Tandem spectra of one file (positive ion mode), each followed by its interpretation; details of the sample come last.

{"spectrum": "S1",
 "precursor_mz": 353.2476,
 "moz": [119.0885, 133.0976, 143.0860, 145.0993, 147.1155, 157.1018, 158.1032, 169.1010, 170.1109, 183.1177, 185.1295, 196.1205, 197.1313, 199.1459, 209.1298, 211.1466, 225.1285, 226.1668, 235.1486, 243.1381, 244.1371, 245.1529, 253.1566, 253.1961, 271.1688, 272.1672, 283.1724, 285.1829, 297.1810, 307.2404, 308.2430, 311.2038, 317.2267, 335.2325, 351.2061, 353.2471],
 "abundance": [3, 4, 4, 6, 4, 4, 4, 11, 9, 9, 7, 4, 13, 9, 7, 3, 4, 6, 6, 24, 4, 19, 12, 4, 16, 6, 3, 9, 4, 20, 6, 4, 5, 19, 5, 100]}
Composition C24H33O2+; not identified further. Possibly formed in the source. tR 260 s.

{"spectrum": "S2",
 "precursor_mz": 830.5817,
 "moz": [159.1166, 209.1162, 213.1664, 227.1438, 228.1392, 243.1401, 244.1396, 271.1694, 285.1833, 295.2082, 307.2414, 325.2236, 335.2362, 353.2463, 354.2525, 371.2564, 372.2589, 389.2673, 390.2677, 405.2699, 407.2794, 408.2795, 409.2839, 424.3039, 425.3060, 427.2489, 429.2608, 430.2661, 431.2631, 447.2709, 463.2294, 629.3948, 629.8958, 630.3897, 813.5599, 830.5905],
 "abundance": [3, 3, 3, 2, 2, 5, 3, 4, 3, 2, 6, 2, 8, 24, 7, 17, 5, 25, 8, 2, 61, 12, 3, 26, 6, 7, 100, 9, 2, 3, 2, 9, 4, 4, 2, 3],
 "ion": ["", "", "", "", "", "", "", "C18H23O2+", "", "", "C23H31+", "", "C24H31O+", "C24H33O2+", "", "C24H35O3+", "", "C24H37O4+", "", "", "C24H39O5+", "C31H36+•", "", "C24H42NO5+", "", "C26H35O5+", "C26H37O5+", "", "", "", "", "", "", "", "", ""]}
Ion formula probably C48H80NO10+. This ion alone may not settle the call. (p = 0.61). tR 263 s.

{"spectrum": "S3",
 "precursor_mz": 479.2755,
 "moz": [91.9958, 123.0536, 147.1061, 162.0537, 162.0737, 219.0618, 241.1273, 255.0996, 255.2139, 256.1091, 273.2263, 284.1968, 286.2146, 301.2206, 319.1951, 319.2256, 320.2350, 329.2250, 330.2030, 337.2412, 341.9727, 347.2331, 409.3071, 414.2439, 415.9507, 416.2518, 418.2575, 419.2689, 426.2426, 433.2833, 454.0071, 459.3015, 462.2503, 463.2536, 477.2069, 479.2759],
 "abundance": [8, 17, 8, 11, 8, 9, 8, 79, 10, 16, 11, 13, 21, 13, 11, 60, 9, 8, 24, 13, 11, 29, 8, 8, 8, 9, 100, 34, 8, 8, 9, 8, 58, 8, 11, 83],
 "ion": ["", "", "", "C9H8NO2+", "", "", "C9H21O7+", "", "", "C16H16O3+•", "", "", "", "", "", "C20H31O3+ loss of C5H8N2O4", "", "", "", "", "", "C20H31N2O3+ loss of C5H8O4", "", "", "", "", "C24H36NO5+ loss of CH3NO2", "", "", "", "", "", "", "", "", "C25H39N2O7+ (precursor)"]}
Ion formula probably C25H39N2O7+. A better scan would help confirm this. (p = 0.69). tR 264 s.

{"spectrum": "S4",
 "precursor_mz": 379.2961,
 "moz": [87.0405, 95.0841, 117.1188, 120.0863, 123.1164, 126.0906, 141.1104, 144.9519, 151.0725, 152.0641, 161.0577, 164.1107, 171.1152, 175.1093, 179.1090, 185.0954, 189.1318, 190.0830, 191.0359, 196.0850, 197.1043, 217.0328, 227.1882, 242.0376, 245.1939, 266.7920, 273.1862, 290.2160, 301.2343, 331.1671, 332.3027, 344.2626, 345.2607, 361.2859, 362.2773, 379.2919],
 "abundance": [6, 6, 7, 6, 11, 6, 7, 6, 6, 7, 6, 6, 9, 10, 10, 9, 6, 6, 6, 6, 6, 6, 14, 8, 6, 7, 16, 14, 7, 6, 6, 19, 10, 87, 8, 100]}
Candidate ion formulas, none certain: C22H39N2O3+ (score 0.71, explains 32%); C20H44O4P+ (score 0.12, explains 28%). The first would be C22H38N2O3 as [M+H]+. If C22H39N2O3+: main product ions: 361.2859 C22H37N2O2+, 185.0954 C13H13O+, 126.0906 C7H12NO+, 123.1164 C9H15+. Neutral losses: H2O to 361.2859. tR 266 s.

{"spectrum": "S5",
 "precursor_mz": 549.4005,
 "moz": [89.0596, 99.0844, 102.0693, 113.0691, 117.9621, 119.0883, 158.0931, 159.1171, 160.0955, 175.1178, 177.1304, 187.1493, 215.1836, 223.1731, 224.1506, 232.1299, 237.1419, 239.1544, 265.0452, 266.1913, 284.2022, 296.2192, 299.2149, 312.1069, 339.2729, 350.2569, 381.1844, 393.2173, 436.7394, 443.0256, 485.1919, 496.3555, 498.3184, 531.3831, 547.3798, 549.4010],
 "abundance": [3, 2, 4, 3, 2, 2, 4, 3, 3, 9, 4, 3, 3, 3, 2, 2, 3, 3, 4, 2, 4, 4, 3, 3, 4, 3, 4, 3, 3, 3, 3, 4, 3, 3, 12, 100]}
Small ions: 159.1171 C12H15+, 89.0596 C4H9O2+. Often a marker: 89.0596 (polyethylene glycol unit); isomers are possible. tR 266 s.

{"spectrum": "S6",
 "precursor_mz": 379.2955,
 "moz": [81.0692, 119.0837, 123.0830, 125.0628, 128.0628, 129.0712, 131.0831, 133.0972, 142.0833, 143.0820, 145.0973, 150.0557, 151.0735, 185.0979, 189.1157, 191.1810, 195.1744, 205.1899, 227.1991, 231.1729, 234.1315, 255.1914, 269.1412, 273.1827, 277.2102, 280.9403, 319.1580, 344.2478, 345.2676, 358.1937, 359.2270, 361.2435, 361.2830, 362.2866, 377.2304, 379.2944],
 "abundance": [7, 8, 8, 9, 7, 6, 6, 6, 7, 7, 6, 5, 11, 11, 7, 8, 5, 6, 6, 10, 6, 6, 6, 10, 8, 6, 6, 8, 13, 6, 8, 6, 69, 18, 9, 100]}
Ion formula probably C22H39N2O3+. tR 267 s.

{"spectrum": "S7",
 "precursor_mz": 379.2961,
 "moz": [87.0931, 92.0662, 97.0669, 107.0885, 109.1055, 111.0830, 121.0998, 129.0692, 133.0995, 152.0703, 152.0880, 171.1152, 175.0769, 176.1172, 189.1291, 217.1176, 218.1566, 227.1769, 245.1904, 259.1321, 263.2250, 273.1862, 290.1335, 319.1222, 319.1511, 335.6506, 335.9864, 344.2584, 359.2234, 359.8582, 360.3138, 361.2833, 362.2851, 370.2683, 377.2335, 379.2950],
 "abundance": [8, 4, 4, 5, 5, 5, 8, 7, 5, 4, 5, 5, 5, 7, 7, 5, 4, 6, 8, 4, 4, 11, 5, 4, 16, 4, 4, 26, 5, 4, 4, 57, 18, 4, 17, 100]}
Ion formula probably C22H39N2O3+. tR 269 s.

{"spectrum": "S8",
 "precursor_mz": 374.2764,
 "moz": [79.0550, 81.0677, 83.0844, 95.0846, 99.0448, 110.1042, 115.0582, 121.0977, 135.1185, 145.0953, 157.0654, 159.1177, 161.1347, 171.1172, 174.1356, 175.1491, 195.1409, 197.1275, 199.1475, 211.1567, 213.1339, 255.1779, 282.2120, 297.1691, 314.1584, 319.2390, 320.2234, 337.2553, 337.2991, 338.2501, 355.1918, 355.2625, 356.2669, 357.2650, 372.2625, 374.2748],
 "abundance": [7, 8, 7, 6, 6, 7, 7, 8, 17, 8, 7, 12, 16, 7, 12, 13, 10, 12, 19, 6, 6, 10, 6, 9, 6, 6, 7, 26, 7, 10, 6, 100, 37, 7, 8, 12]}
Small ions: 171.1172 C13H15+, 95.0846 C7H11+. tR 271 s.

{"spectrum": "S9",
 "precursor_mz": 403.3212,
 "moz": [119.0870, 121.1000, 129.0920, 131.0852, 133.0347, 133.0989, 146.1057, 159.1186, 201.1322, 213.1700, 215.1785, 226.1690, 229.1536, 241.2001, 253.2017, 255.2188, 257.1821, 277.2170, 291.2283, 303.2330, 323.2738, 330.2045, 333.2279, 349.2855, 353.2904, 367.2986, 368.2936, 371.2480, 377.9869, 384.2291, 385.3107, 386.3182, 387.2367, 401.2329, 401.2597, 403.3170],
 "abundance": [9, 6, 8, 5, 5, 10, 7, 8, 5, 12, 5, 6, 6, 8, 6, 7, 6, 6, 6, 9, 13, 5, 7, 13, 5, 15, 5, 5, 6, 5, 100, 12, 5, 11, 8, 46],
 "ion": ["", "C9H13+", "", "C10H11+", "", "", "", "", "", "", "C16H23+ loss of C10H20O3", "", "", "", "", "", "", "C18H29O2+ loss of C8H14O", "", "", "C24H35+ loss of C2H8O3", "", "", "", "", "C26H39O+ loss of 2 H2O", "", "", "", "", "C26H41O2+ loss of H2O", "C26H42O2+•", "", "", "", "C26H43O3+ (precursor)"]}
Ion formula probably C26H43O3+. (p = 0.88). tR 272 s.
Structure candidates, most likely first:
  CC(CCCC(C)(C)O)C1CCC2C(C=CC3=CC(O)CC(O)C3)=CCCC21C as [M+H]+ (0.10)
  CC(CCCC(C)(C)O)C1CCC2C(=CC=C3CC(O)CCC3=O)CCCC21C as [M+H]+ (0.08)
  Obeticholic acid, CCC1C(O)C2C3CCC(C(C)CCC(=O)O)C3(C)CCC2C2(C)CCC(O)CC12 as [M+H-H2O]+ (0.07)
  none of these (0.75)

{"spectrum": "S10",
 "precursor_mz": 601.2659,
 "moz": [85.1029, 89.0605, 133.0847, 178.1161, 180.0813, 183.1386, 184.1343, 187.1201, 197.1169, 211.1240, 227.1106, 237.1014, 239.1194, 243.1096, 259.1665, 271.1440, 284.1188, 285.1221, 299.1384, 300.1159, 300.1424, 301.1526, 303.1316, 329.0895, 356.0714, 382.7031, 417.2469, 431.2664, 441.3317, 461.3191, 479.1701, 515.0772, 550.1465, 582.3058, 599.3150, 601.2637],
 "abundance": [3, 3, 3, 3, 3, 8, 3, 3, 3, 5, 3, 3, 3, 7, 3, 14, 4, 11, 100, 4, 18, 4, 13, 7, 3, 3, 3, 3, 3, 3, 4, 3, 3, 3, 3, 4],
 "ion": ["", "", "", "", "", "", "", "", "", "", "", "", "", "", "", "C16H19N2O2+", "", "C16H17N2O3+", "C17H19N2O3+", "", "", "", "C13H21NO7+•", "", "", "", "", "", "", "", "", "", "", "", "", "C33H37N4O7+ (precursor)"]}
C33H37N4O7+; most likely C33H36N4O7 as [M+H]+. No structure assigned. (p = 0.88). tR 272 s.

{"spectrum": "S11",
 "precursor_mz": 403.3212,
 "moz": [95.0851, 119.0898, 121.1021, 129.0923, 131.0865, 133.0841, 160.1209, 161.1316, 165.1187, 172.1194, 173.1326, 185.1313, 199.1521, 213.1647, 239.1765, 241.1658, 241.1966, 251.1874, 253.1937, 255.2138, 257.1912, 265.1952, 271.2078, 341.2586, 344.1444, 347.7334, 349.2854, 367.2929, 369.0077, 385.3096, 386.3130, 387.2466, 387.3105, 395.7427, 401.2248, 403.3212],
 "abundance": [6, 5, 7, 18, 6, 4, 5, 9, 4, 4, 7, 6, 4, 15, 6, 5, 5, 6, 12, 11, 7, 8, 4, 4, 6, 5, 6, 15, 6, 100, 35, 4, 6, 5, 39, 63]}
Composition C26H43O3+; not identified further. tR 273 s.

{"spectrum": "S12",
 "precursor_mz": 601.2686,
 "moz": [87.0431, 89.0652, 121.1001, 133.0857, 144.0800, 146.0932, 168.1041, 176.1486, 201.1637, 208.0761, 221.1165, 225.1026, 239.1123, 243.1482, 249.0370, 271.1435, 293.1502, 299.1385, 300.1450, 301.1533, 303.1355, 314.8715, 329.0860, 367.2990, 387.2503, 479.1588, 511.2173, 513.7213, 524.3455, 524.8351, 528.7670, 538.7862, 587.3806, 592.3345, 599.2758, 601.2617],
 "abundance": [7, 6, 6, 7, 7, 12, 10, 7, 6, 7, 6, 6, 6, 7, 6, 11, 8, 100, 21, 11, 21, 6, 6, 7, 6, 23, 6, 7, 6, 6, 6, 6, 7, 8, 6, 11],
 "ion": ["C4H7O2+", "", "C9H13+", "", "C10H10N+", "", "", "", "C15H21+", "C14H10NO+", "C13H17O3+", "C14H13N2O+", "", "C15H19N2O+", "", "C16H19N2O2+", "C15H21N2O4+", "C17H19N2O3+", "C14H22NO6+", "C17H21N2O3+", "C19H17N3O+•", "", "C15H13N4O5+", "", "", "", "C26H31N4O7+ loss of C7H6", "", "", "", "", "", "", "", "", "C33H37N4O7+ (precursor)"]}
Ion formula probably C33H37N4O7+. A better scan would help confirm this. (p = 0.77). tR 273 s.

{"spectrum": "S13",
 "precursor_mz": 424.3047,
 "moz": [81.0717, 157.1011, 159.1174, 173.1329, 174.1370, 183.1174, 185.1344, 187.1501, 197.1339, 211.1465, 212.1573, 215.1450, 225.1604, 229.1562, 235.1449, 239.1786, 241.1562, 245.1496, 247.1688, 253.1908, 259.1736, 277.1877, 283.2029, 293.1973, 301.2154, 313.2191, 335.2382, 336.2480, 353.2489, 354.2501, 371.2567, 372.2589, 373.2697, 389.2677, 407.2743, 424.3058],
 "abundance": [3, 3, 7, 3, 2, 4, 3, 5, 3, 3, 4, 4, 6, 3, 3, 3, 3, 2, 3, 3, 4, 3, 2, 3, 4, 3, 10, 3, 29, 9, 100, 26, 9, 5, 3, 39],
 "ion": ["", "", "C12H15+", "", "", "", "", "", "", "", "", "", "", "", "", "", "", "", "", "", "", "", "", "", "", "", "", "", "", "", "C24H35O3+ loss of 2 H2O + NH3", "", "", "C24H37O4+ loss of H2O + NH3", "", "C24H42NO5+ (precursor)"]}
C24H42NO5+; most likely C24H38O5 as [M+NH4]+. No structure assigned. A better scan would help confirm this. (p = 0.75). tR 275 s.
Structure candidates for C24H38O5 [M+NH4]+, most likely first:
  3-alpha-7-beta-12-keto, CC(CCC(=O)O)C1CCC2C3C(O)CC4CC(O)CCC4(C)C3CC(=O)C12C (0.26)
  7-Ketodeoxycholic acid, CC(CCC(=O)O)C1CCC2C3C(=O)CC4CC(O)CCC4(C)C3CC(O)C12C (0.23)
  3-Dehydrocholic acid, CC(CCC(=O)O)C1CCC2C3C(O)CC4CC(=O)CCC4(C)C3CC(O)C12C (0.05)
  3beta,7alpha,12alpha-Trihydroxychol-5-en-24-oic Acid, CC(CCC(=O)O)C1CCC2C3C(O)C=C4CC(O)CCC4(C)C3CC(O)C12C (0.04)
  none of these (0.42)

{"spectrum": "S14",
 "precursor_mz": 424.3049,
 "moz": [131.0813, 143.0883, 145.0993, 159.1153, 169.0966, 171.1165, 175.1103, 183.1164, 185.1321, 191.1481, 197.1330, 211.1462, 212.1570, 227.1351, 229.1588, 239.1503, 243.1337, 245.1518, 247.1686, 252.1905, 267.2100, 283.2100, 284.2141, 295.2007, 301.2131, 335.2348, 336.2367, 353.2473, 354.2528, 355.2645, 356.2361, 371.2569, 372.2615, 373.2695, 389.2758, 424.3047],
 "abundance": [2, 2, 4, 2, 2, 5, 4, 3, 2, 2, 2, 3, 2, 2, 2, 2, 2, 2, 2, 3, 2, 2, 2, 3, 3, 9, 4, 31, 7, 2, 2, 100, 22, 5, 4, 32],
 "ion": ["", "", "", "", "", "C13H15+", "", "", "", "", "", "", "", "", "", "", "", "", "", "", "", "", "", "", "", "C24H31O+ loss of H11NO4", "", "C24H33O2+ loss of H9NO3", "", "", "", "C24H35O3+ loss of 2 H2O + NH3", "", "", "", "C24H42NO5+ (precursor)"]}
C24H42NO5+; most likely C24H38O5 as [M+NH4]+. No structure assigned. A better scan would help confirm this. (p = 0.75). tR 276 s.
Structure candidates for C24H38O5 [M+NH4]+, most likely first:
  3-alpha-7-beta-12-keto, CC(CCC(=O)O)C1CCC2C3C(O)CC4CC(O)CCC4(C)C3CC(=O)C12C (0.26)
  7-Ketodeoxycholic acid, CC(CCC(=O)O)C1CCC2C3C(=O)CC4CC(O)CCC4(C)C3CC(O)C12C (0.23)
  3-Dehydrocholic acid, CC(CCC(=O)O)C1CCC2C3C(O)CC4CC(=O)CCC4(C)C3CC(O)C12C (0.05)
  3beta,7alpha,12alpha-Trihydroxychol-5-en-24-oic Acid, CC(CCC(=O)O)C1CCC2C3C(O)C=C4CC(O)CCC4(C)C3CC(O)C12C (0.04)
  none of these (0.42)

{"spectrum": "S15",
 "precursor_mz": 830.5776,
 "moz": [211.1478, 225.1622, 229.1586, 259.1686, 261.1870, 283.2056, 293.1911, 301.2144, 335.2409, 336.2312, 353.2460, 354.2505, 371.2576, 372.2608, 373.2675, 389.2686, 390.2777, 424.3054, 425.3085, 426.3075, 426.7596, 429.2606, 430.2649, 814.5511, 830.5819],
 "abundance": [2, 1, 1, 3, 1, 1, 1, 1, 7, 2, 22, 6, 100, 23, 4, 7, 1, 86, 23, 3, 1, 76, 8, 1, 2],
 "ion": ["", "", "", "", "", "", "", "", "C17H35O6+", "", "C24H33O2+", "", "C24H35O3+", "", "", "C24H37O4+", "", "C24H42NO5+", "", "", "", "", "", "", "C48H80NO10+ (precursor)"]}
C48H80NO10+; most likely C24H38O5 as [2M+NH4]+. No structure assigned. This ion alone may not settle the call. (p = 0.73). tR 276 s.

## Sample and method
Species: Homo sapiens
Mass spectrometer: maXis impact HD
Study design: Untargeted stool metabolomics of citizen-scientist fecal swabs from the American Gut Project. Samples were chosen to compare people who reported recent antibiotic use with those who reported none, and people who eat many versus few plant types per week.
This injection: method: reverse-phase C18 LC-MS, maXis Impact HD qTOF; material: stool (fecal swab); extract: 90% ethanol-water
Dataset: American Gut Phase 1 - Metabolomics
